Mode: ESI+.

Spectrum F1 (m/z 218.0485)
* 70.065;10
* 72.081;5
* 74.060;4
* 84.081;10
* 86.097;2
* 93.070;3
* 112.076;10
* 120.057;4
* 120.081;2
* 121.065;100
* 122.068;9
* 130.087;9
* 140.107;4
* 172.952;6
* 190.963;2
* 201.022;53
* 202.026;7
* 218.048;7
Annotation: Tentatively Tyramine O-sulfate, NCCc1ccc(OS(=O)(=O)O)cc1 (C8H11NO4S, [M+H]+). Class: Organic sulfuric acids and derivatives. Elutes at 0.4 min.
Annotated peaks: m/z 218.048 precursor | m/z 201.022 C8H9O4S+ (NH3 lost) | m/z 130.087 C6H12NO2+ (C2O2S lost) | m/z 121.065 C8H9O+ (H3NO3S lost) | m/z 112.076 C6H10NO+ | m/z 84.081 C5H10N+ | m/z 74.060 C3H8NO+ | m/z 72.081 C4H10N+ | m/z 70.065 C4H8N+
Possible structures for C8H11NO4S [M+H]+ (probability): Tyramine O-sulfate, NCCc1ccc(OS(=O)(=O)O)cc1, p=62% | not listed, p=38%

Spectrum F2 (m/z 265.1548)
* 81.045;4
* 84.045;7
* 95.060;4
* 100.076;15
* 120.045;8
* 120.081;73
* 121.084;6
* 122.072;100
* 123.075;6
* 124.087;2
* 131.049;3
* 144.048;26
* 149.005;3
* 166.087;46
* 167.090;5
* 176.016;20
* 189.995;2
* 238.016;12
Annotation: Ion formula C14H21N2O3+; adduct and structure open. This scan alone may not settle the call. Elutes at 0.5 min.

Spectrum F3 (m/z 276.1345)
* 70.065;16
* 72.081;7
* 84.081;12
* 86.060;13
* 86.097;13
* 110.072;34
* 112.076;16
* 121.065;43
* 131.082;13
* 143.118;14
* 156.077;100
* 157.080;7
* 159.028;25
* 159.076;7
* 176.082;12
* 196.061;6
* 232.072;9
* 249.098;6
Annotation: Best ion formula, uncertain: C14H18N3O3+. The call may need more than this one scan. Elutes at 0.4 min.
Annotated peaks: m/z 232.072 C11H10N3O3+ (C3H8 lost) | m/z 176.082 C9H10N3O+ | m/z 159.076 C6H11N2O3+ | m/z 156.077 C6H10N3O2+ | m/z 131.082 C5H11N2O2+ | m/z 121.065 C8H9O+ | m/z 112.076 C6H10NO+ | m/z 110.072 C5H8N3+ | m/z 86.097 C5H12N+ | m/z 86.060 C4H8NO+ | m/z 84.081 C5H10N+ | m/z 72.081 C4H10N+ | m/z 70.065 C4H8N+
Possible structures for C14H17N3O3 [M+H]+ (probability): Alanyl-tryptophan, CC(N)C(=O)NC(Cc1c[nH]c2ccccc12)C(=O)O, p=44% | not listed, p=56%

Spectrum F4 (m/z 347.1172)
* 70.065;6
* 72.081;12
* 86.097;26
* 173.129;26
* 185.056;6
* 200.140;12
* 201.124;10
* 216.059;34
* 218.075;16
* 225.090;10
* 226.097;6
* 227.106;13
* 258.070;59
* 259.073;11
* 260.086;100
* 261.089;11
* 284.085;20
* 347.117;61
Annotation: Formula candidates: C16H19N4O3S+, score 0.26. Losses from the precursor: C5H7NO3 to 218.075. Fragments with one fitting formula: 86.097 C5H12N+, 72.081 C4H10N+, 70.065 C4H8N+. Elutes at 0.5 min.

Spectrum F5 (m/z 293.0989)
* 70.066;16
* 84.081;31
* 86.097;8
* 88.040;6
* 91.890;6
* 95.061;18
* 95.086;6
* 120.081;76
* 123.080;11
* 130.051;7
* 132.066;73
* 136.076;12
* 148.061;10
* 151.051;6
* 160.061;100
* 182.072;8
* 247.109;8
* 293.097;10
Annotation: Tentatively EDTA, O=C(O)CN(CCN(CC(=O)O)CC(=O)O)CC(=O)O (C10H16N2O8, [M+H]+). Class: Carboxylic acids and derivatives. Elutes at 0.6 min.
Annotated peaks: m/z 293.097 precursor | m/z 160.061 C6H10NO4+ | m/z 151.051 C7H7N2O2+ | m/z 148.061 C5H10NO4+ | m/z 136.076 C8H10NO+ | m/z 132.066 C5H10NO3+ | m/z 130.051 C5H8NO3+ | m/z 120.081 C8H10N+ | m/z 95.086 C7H11+ | m/z 95.061 C5H7N2+ | m/z 88.040 C3H6NO2+ | m/z 86.097 C5H12N+ | m/z 84.081 C5H10N+ | m/z 70.066 C4H8N+
Possible structures for C10H16N2O8 [M+H]+ (probability): EDTA, O=C(O)CN(CCN(CC(=O)O)CC(=O)O)CC(=O)O, p=56% | O=COCN(CCN(CC(=O)O)CC(=O)O)COC=O, p=8% | not listed, p=36%

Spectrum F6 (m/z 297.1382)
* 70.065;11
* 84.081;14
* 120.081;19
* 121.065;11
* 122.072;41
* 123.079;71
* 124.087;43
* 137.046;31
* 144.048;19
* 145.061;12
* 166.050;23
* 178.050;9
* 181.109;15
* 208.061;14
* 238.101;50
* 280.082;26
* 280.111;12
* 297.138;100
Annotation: Best ion formula, uncertain: C13H21N4O2S+. Elutes at 0.4 min.
Annotated peaks: m/z 297.138 precursor | m/z 280.111 C13H18N3O2S+ (NH3 lost) | m/z 238.101 C11H16N3OS+ (C2H5NO lost) | m/z 181.109 C8H13N4O+ | m/z 144.048 C6H10NOS+ | m/z 137.046 C5H5N4O+ | m/z 124.087 C6H10N3+ | m/z 123.079 C6H9N3+• | m/z 122.072 C6H8N3+ | m/z 121.065 C8H9O+ | m/z 120.081 C8H10N+ | m/z 84.081 C5H10N+ | m/z 70.065 C4H8N+

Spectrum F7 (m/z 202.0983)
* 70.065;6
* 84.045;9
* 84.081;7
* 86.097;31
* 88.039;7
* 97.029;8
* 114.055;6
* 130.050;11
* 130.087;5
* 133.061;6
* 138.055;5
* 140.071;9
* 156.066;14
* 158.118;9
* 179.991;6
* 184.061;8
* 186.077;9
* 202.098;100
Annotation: Fragments with one fitting formula: 86.097 C5H12N+, 84.081 C5H10N+, 84.045 C4H6NO+, 70.065 C4H8N+. Elutes at 0.4 min.

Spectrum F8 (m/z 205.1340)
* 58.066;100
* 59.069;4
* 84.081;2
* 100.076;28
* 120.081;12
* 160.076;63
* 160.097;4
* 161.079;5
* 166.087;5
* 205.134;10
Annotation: Tentatively Bufotenine, CN(C)CCc1c[nH]c2ccc(O)cc12 or a related isomer (C12H16N2O, [M+H]+). Class: Indoles and derivatives. Elutes at 0.5 min.
Annotated peaks: m/z 205.134 precursor | m/z 160.076 C10H10NO+ (C2H7N lost) | m/z 120.081 C8H10N+ (C4H7NO lost) | m/z 100.076 C5H10NO+ | m/z 58.066 C3H8N+
Possible structures for C12H16N2O [M+H]+ (probability): Bufotenine, CN(C)CCc1c[nH]c2ccc(O)cc12, p=17% | 2-[2-(dimethylamino)ethyl]-1H-indol-4-ol, CN(C)CCc1cc2c(O)cccc2[nH]1, p=4% | Psilocin, CN(C)CCc1c[nH]c2cccc(O)c12, p=4% | not listed, p=75%

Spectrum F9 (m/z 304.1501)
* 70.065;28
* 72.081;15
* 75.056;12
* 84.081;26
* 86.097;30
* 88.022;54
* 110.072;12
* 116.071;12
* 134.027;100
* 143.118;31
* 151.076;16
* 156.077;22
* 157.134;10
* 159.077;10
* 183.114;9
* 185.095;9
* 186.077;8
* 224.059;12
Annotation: C12H22N3O6+; most likely C12H21N3O6 as [M+H]+. No structure assigned. This scan alone may not settle the call. Elutes at 0.4 min.
Annotated peaks: m/z 186.077 C8H12NO4+ | m/z 183.114 C9H15N2O2+ | m/z 159.077 C6H11N2O3+ | m/z 157.134 C8H17N2O+ | m/z 156.077 C6H10N3O2+ | m/z 151.076 C9H11O2+ | m/z 143.118 C7H15N2O+ | m/z 116.071 C5H10NO2+ | m/z 110.072 C5H8N3+ | m/z 86.097 C5H12N+ | m/z 84.081 C5H10N+ | m/z 75.056 C2H7N2O+ | m/z 72.081 C4H10N+ | m/z 70.065 C4H8N+
Possible structures for C12H21N3O6 [M+H]+ (probability): Gly-Ile-Asp, CCC(C)C(NC(=O)CN)C(=O)NC(CC(=O)O)C(=O)O, p=7% | Gly-Leu-Asp, CC(C)CC(NC(=O)CN)C(=O)NC(CC(=O)O)C(=O)O, p=3% | not listed, p=90%

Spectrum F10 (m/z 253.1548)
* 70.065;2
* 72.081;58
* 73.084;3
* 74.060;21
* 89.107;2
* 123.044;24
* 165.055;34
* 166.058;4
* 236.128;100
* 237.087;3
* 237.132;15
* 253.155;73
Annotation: [M+H]+ of C13H20N2O3, probably N-(4-aminobutyl)-3-(3,4-dihydroxyphenyl)propanimidic acid, NCCCCNC(=O)CCc1ccc(O)c(O)c1. Class: Phenols. Elutes at 0.5 min.
Annotated peaks: m/z 253.155 precursor | m/z 236.128 C13H18NO3+ (NH3 lost) | m/z 165.055 C9H9O3+ (*C(=O)CCc1ccc(O)c(O)c1) | m/z 123.044 C7H7O2+ (*Cc1ccc(O)c(O)c1) | m/z 74.060 C3H8NO+ | m/z 72.081 C4H10N+ (*CCCCN)
Possible structures for C13H20N2O3 [M+H]+ (probability): N-(4-aminobutyl)-3-(3,4-dihydroxyphenyl)propanimidic acid, NCCCCNC(=O)CCc1ccc(O)c(O)c1, p=75% | not listed, p=25%

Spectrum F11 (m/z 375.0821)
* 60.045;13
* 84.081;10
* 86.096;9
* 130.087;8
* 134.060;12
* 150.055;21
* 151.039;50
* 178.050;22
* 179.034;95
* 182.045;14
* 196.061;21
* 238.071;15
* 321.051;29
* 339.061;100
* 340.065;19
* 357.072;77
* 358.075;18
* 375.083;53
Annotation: C17H15N2O8+; most likely C17H14N2O8 as [M+H]+. No structure assigned. This scan alone may not settle the call. Elutes at 0.5 min.
Annotated peaks: m/z 375.083 precursor | m/z 357.072 C17H13N2O7+ (H2O lost) | m/z 339.061 C17H11N2O6+ (2 H2O lost) | m/z 321.051 C17H9N2O5+ (3 H2O lost) | m/z 238.071 C11H12NO5+ | m/z 196.061 C9H10NO4+ | m/z 182.045 C8H8NO4+ | m/z 179.034 C9H7O4+ | m/z 178.050 C9H8NO3+ | m/z 151.039 C8H7O3+ | m/z 150.055 C8H8NO2+ | m/z 134.060 C8H8NO+ | m/z 60.045 C2H6NO+
Possible structures for C17H14N2O8 [M+H]+ (probability): Nc1c(C(=O)O)cc(Cc2cc(C(=O)O)c(N)c(C(=O)O)c2)cc1C(=O)O, p=32% | Nc1cc(C(=O)O)c(Cc2cc(C(=O)O)c(N)cc2C(=O)O)cc1C(=O)O, p=10% | not listed, p=58%

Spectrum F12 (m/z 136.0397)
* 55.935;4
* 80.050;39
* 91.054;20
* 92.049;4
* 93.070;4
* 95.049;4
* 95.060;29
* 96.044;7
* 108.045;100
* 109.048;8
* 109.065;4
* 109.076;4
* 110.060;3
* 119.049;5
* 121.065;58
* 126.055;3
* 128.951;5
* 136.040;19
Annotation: Best ion formula, uncertain: C7H6NO2+. Elutes at 0.5 min.
Annotated peaks: m/z 136.040 precursor | m/z 108.045 C6H6NO+ (CO lost) | m/z 80.050 C5H6N+ (C2O2 lost)
Possible structures for C7H7NO3 [M+H-H2O]+ (probability): 5-Aminosalicylic acid, Nc1ccc(O)c(C(=O)O)c1, p=20% | not listed, p=80%

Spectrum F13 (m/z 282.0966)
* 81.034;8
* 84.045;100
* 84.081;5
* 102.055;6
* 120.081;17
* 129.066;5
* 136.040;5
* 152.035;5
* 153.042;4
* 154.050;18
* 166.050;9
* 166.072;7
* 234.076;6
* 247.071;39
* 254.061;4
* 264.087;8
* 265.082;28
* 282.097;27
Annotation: Likely metal adduct ion. Elutes at 0.5 min.

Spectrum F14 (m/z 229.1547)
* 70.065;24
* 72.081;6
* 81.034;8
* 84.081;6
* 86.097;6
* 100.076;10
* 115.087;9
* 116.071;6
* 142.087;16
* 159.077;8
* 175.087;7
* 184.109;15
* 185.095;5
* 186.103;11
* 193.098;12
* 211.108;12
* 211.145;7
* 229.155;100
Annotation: Best ion formula, uncertain: C11H21N2O3+. Elutes at 0.4 min.
Annotated peaks: m/z 229.155 precursor | m/z 211.145 C11H19N2O2+ (H2O lost) | m/z 159.077 C6H11N2O3+ (C5H10 lost) | m/z 142.087 C7H12NO2+ (C4H9NO lost) | m/z 116.071 C5H10NO2+ | m/z 115.087 C5H11N2O+ | m/z 100.076 C5H10NO+ | m/z 86.097 C5H12N+ | m/z 84.081 C5H10N+ | m/z 81.034 C5H5O+ | m/z 72.081 C4H10N+ | m/z 70.065 C4H8N+

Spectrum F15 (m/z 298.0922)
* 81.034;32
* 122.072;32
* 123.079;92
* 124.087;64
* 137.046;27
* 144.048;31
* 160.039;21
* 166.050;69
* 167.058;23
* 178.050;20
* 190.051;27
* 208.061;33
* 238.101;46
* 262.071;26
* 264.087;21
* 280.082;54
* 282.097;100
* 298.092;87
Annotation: Best ion formula, uncertain: C13H16NO7+. Elutes at 0.4 min.

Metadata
Sample origin: Homo sapiens
Instrument: Q Exactive
Preparation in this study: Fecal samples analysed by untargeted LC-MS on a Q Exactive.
Clinical group: inflammatory bowel disease
Material: feces
Dataset: IBD Stool Samples Metabolomics
Tags: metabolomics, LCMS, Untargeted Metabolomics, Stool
